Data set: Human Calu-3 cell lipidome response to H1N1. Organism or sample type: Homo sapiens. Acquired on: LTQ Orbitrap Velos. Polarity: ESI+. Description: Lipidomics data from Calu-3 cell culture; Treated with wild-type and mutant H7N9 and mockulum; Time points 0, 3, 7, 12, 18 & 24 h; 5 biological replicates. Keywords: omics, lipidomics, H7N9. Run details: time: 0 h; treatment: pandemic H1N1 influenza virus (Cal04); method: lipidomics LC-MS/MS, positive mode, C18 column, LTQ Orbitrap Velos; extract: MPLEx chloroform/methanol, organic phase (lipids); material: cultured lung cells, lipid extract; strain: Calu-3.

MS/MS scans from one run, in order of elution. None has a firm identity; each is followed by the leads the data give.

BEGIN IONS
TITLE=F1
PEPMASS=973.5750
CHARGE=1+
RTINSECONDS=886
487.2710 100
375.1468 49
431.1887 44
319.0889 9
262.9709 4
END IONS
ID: Best ion formula, uncertain: C54H82N2NaO12+. A better scan would help confirm this. (p = 0.72).
Peak formulas, by exact mass: 375.1468 = C24H20N2NaO+

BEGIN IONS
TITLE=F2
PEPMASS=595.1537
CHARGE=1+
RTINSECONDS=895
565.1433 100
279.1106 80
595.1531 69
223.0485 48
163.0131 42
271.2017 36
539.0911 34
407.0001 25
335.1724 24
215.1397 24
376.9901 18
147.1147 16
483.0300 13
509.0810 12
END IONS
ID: Mass differences fit CH2O to 565.1433, C4H8 to 539.0911.

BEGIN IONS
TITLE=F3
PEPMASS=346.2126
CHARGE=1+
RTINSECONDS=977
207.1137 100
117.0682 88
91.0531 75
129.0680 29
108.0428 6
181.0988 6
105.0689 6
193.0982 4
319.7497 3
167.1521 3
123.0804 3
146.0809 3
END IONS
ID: Best ion formula, uncertain: C19H28N3O3+.
